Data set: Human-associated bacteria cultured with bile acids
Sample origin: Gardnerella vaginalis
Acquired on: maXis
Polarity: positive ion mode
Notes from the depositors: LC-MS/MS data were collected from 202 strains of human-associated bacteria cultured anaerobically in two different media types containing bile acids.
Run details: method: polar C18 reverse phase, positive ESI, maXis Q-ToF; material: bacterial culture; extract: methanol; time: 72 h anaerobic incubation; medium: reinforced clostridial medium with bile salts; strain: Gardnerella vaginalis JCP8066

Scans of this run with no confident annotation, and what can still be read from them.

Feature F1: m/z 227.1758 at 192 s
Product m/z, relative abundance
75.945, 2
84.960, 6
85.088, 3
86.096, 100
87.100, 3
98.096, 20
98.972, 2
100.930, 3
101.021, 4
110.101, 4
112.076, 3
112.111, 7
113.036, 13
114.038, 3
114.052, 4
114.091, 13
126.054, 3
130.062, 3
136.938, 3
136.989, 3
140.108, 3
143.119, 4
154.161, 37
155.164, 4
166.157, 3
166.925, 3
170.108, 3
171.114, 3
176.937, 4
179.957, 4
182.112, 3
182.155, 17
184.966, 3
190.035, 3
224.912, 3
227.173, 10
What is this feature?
C12H23N2O2+; most likely C12H22N2O2 as [M+H]+. No structure assigned. Class: Carboxylic acids and derivatives. This scan alone may not settle the call. (p = 0.71)

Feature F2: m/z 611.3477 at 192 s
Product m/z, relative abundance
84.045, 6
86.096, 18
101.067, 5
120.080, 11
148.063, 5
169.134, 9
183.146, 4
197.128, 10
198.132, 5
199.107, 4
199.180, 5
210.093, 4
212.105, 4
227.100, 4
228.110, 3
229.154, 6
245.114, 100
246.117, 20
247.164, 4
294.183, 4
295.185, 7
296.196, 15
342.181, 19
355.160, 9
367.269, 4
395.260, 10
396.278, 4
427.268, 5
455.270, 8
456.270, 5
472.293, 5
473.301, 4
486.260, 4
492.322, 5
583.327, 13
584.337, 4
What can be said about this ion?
By mass alone: 169.134 C9H17N2O+, 120.080 C8H10N+, 86.096 C5H12N+, 84.045 C4H6NO+.

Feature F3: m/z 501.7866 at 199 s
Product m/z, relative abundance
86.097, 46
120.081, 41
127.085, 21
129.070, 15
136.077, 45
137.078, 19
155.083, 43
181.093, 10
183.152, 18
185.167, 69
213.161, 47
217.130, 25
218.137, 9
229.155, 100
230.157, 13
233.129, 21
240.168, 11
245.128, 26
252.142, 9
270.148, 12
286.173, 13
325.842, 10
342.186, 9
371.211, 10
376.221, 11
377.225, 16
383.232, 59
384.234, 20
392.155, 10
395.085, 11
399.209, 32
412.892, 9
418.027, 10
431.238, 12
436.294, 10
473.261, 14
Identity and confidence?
By mass alone: 129.070 C10H9+, 120.081 C8H10N+, 86.097 C5H12N+.

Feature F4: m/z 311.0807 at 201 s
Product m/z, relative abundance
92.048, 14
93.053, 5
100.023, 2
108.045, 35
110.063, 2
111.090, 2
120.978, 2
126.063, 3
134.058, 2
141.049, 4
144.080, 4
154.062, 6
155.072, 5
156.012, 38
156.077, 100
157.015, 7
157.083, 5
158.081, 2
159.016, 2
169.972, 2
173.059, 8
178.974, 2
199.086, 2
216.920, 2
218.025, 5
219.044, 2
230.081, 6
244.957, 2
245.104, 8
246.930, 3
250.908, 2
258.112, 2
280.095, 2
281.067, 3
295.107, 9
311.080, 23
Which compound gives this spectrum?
[M+H]+ of C12H14N4O4S, probably Sulfadimethoxine, COc1cc(NS(=O)(=O)c2ccc(N)cc2)nc(OC)n1. Class: Benzene and substituted derivatives. (p = 0.77).
Candidates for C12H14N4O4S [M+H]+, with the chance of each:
  Sulfadimethoxine, COc1cc(NS(=O)(=O)c2ccc(N)cc2)nc(OC)n1: 77%
  sulphamoprine, COc1cc(OC)nc(NS(=O)(=O)c2ccc(N)cc2)n1: 9%
  Sulfadoxine, COc1ncnc(NS(=O)(=O)c2ccc(N)cc2)c1OC: 5%
  not listed: 9%

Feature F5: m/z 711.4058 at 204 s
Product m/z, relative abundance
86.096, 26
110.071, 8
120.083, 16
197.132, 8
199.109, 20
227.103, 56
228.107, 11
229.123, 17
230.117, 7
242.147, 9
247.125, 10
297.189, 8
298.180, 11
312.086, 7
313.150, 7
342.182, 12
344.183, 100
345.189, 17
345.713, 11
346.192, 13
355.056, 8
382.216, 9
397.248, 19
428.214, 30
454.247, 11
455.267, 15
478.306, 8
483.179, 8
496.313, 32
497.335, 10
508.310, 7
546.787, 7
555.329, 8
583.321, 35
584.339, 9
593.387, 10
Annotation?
By mass alone: 110.071 C5H8N3+, 86.096 C5H12N+.

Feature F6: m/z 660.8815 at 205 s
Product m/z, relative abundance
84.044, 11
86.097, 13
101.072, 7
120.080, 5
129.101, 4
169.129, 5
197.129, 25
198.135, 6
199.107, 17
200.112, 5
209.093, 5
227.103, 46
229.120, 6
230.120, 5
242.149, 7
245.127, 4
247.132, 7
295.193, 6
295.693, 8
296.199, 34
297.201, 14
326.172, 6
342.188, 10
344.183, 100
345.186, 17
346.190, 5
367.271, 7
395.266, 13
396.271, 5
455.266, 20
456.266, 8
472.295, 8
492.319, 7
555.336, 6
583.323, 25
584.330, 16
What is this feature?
By mass alone: 86.097 C5H12N+, 84.044 C4H6NO+.

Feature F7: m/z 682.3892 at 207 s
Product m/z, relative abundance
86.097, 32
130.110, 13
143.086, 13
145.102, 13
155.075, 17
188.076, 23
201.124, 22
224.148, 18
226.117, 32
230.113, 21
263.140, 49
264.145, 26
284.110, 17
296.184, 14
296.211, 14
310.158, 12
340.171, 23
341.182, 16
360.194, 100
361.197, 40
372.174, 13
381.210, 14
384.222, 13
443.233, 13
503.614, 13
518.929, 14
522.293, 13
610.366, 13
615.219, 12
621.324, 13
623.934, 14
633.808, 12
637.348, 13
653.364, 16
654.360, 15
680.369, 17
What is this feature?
Losses from the precursor: C2H4 to 654.360. By mass alone: 145.102 C11H13+, 143.086 C11H11+, 86.097 C5H12N+.

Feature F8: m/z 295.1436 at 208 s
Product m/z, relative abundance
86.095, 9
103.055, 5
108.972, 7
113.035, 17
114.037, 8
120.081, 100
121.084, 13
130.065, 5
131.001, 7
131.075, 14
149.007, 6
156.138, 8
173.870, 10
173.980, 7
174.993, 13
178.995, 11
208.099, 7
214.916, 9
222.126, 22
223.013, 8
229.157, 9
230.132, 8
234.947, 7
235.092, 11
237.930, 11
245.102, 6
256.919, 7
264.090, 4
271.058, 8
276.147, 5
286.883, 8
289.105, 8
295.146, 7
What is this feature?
Best ion formula, uncertain: C18H19N2O2+. (p = 0.61)

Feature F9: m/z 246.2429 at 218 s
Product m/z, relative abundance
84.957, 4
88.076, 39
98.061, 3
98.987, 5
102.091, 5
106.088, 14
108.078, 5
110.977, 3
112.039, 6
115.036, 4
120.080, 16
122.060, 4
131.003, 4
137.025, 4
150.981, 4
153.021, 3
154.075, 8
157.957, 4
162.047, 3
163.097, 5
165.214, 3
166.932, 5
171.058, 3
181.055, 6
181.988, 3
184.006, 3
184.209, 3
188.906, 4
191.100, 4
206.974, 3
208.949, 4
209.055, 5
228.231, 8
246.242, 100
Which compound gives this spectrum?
The ion is C14H32NO2+.

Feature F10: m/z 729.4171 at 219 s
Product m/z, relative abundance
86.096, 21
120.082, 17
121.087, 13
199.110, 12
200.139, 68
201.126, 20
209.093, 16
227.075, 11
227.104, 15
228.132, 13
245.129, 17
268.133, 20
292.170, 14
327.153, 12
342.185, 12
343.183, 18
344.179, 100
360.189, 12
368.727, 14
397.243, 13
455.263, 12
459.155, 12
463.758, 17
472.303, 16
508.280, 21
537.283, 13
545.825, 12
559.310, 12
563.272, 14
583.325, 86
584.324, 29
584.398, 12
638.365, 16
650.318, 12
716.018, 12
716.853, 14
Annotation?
By mass alone: 121.087 C5H13O3+, 120.082 C8H10N+, 86.096 C5H12N+.

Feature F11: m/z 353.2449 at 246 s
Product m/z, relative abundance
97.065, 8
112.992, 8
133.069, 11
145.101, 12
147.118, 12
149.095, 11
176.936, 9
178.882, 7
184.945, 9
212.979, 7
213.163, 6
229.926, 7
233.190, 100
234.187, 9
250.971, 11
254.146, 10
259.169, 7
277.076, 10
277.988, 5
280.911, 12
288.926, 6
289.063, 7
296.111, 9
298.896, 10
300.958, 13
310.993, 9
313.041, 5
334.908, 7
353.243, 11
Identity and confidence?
By mass alone: 145.101 C11H13+, 97.065 C6H9O+.

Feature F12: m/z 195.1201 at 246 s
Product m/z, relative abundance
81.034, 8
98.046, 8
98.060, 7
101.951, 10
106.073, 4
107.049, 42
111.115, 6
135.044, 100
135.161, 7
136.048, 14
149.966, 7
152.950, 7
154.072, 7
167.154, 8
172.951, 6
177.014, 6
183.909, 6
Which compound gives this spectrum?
Best ion formula, uncertain: C11H16NO2+. The selected precursor is its M+1 isotope peak. (p = 0.69)

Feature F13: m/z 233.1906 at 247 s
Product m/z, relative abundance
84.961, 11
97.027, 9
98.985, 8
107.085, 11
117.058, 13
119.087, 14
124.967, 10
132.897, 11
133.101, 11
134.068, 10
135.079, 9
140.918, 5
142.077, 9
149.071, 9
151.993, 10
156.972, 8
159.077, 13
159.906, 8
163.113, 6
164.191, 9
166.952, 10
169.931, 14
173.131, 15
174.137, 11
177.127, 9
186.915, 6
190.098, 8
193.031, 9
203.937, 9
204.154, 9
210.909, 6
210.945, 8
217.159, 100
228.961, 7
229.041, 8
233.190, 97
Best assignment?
Best ion formula, uncertain: C16H25O+. (p = 0.86).
Candidates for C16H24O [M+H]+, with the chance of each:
  1-(2,6,6-Trimethyl-2-cyclohexen-1-yl)-1,6-heptadien-3-one, C=CCCC(=O)C=CC1C(C)=CCCC1(C)C: 33%
  C=C(C)C1OC2CCCCC2C2=CCCCC21: 5%
  C=C1CCC23CC1C(C)C(CC=C(C)C)(C2)O3 (in silico): 3%
  not listed: 59%

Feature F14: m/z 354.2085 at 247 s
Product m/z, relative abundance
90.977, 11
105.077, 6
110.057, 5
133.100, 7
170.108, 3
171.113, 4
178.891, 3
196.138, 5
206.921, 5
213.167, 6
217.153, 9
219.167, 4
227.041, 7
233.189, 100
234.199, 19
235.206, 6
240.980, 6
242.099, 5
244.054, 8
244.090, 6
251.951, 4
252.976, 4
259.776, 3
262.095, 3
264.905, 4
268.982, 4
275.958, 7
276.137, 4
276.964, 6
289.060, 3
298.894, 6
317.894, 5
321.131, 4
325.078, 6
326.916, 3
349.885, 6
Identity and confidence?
Best ion formula, uncertain: C22H28NO3+. This scan alone may not settle the call. (p = 0.65)

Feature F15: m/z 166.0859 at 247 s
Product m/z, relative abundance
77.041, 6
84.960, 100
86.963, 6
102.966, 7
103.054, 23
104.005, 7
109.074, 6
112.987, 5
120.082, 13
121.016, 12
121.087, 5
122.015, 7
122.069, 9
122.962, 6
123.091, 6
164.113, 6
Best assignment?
The ion is C9H12NO2+. This scan alone may not settle the call. Some main peaks are unassigned, so the spectrum may be mixed.

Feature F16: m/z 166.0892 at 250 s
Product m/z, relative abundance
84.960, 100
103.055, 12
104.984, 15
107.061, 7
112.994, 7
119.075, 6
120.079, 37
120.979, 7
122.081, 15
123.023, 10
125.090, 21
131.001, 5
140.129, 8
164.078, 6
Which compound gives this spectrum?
No annotation.
